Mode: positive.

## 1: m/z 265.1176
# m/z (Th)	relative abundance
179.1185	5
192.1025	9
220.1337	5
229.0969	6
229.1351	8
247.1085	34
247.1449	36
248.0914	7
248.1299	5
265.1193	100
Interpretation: Tentative composition C13H17N2O4+. A better scan would help confirm this. Retention 2.6 min.

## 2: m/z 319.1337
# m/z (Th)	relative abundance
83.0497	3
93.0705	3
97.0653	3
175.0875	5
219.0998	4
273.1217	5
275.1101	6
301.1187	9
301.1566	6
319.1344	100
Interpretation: By mass alone: 97.0653 C6H9O+, 93.0705 C7H9+, 83.0497 C5H7O+. Retention 2.6 min.

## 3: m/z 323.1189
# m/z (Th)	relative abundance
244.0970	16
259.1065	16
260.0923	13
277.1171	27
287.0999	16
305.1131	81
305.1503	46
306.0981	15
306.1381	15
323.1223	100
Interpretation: Mass differences fit 2 H2O to 287.0999. Retention 2.7 min.

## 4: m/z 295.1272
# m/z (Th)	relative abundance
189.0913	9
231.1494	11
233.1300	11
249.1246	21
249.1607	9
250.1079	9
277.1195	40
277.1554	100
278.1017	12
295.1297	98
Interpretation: Tentative composition C14H19N2O5+. Retention 2.7 min.

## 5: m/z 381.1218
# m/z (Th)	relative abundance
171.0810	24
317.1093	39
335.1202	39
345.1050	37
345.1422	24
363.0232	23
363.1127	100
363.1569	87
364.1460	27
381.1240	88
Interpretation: Mass differences fit H2O to 363.1127. Retention 2.7 min.

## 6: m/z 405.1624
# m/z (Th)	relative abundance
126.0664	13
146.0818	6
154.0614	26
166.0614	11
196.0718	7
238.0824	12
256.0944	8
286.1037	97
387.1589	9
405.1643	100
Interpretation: Candidate ion formulas, none certain: C15H25N4O9+ 0.34. By mass alone: 154.0614 C6H8N3O2+, 146.0818 C6H12NO3+, 126.0664 C5H8N3O+. Retention 2.7 min.

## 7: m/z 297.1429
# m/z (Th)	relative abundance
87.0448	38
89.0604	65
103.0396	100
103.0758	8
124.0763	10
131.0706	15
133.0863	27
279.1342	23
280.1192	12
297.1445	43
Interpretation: Reads as magnesium adduct ion (MgC10H26N2O4Cl+). Retention 2.7 min.

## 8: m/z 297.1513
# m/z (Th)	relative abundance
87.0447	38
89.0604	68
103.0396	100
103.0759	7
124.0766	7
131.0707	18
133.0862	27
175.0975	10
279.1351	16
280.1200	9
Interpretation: By mass alone: 131.0707 C6H11O3+, 103.0759 C5H11O2+, 103.0396 C4H7O3+, 89.0604 C4H9O2+, 87.0447 C4H7O2+. Possible markers: 89.0604 (polyethylene glycol unit). Retention 2.7 min.

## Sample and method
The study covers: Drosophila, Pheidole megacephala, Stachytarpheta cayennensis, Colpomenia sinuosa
MS platform: Q Exactive
Run details: extract: methanol (100%); material: seawater dissolved organic matter; latitude and longitude as deposited: 21.64 N, 158.07 W; method: C18 reverse phase, positive mode, Q Exactive
Project: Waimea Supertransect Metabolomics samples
